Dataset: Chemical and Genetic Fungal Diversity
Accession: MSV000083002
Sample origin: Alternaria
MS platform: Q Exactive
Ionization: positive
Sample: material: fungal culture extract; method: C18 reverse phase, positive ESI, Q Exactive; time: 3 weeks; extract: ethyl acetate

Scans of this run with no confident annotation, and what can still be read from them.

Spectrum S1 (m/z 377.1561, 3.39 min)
377.1560		100 (C18H26NaO7+ (precursor))
359.1457		65 (C18H24NaO6+)
360.1499		8
86.0962		6
287.1249		6 (C15H20NaO4+)
345.0151		5
120.0806		4
336.0396		4
337.1575		4
331.1506		4 (C17H24NaO5+)
70.0650		3
233.1648		3
197.0423		3 (C7H10NaO5+)
229.1545		2
256.0262		2
360.0392		2
185.1646		2
-> Ion C18H26NaO7+, likely [M+Na]+ of C18H26O7; structure open. Estimated probability 0.78.

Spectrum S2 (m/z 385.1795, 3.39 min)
261.1064		100 (C8H15N5O5+•)
337.1585		90 (C12H22N6NaO4+)
323.1429		23 (C11H20N6NaO4+)
338.1613		7
262.1093		6
-> Best ion formula, uncertain: C13H26N6NaO6+. Estimated probability 0.67.
Candidates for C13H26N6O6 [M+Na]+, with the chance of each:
COCN(COC)c1nc(N(CO)CO)nc(N(COC)COC)n1 (0.32)
COCN(CO)c1nc(N(CO)COC)nc(N(COC)COC)n1 (0.12)
other (0.56)

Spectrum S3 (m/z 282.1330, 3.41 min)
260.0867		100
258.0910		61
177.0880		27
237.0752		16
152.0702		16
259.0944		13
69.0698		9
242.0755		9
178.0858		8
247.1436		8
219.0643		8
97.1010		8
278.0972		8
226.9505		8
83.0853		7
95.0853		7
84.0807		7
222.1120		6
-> Ion C14H20NO5+, likely [M+H]+ of C14H19NO5; structure open. Much of the strong signal is not assigned to this ion.

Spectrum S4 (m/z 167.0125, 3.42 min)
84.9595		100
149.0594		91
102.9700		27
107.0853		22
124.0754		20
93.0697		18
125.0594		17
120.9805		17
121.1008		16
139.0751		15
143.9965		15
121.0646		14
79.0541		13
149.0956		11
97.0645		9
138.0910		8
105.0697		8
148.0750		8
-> Likely inorganic or metal-containing ion. This scan alone may not settle the call. Estimated probability 0.78.

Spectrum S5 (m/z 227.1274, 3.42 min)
227.1269		100 (C12H19O4+ (precursor))
185.0999		93
209.1166		43 (C12H17O3+)
191.1063		27 (C12H15O2+)
184.0965		22
181.1218		20 (C11H17O2+)
167.0703		18 (C9H11O3+)
186.0994		16
177.0906		15 (C11H13O2+)
163.1114		15 (C11H15O+)
69.0706		14 (C5H9+)
149.0957		14 (C10H13O+)
95.0853		14 (C7H11+)
164.0769		12
131.0854		12 (C10H11+)
182.1167		11
153.0543		11 (C8H9O3+)
140.0785		10
-> Ion C12H19O4+, likely [M+H]+ of C12H18O4; structure open. Estimated probability 0.96.

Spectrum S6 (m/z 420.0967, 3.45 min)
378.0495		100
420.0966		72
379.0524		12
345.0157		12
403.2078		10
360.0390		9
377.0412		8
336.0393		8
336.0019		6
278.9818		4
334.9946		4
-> Likely iron adduct ion: FeC18H24N2O6+. Estimated probability 0.83.

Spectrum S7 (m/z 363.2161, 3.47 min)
163.0722		100
207.0985		71
177.0880		61
345.2047		52 (C21H29O4+)
327.1943		51 (C21H27O3+)
187.1477		48 (C14H19+)
145.1008		39 (C11H13+)
309.1839		34 (C21H25O2+)
109.1009		33 (C8H13+)
173.0956		32 (C12H13O+)
81.0697		31 (C6H9+)
159.1164		29 (C12H15+)
201.1630		28 (C15H21+)
345.0958		27
363.2158		26 (C21H31O5+ (precursor))
247.1688		25 (C16H23O2+)
205.1581		22 (C14H21O+)
119.0853		21 (C9H11+)
-> Ion C21H31O5+, likely [M+H]+ of C21H30O5; structure open. Estimated probability 0.75.

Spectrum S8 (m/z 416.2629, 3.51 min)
216.1225		100 (C10H18NO4+)
123.1166		53 (C9H15+)
247.1682		38
345.2048		35 (C21H29O4+)
81.0698		30 (C6H9+)
58.0653		28
201.1629		27 (C15H21+)
159.1165		23 (C12H15+)
187.1472		23 (C14H19+)
159.0648		22 (C7H11O4+)
86.0962		22
219.1739		22 (C15H23O+)
363.2159		21 (C21H31O5+)
327.1944		20 (C21H27O3+)
202.1070		19 (C9H16NO4+)
99.0439		19 (C5H7O2+)
145.1008		18 (C11H13+)
229.1571		17
-> Best ion formula, uncertain: C21H38NO7+. Estimated probability 0.78.
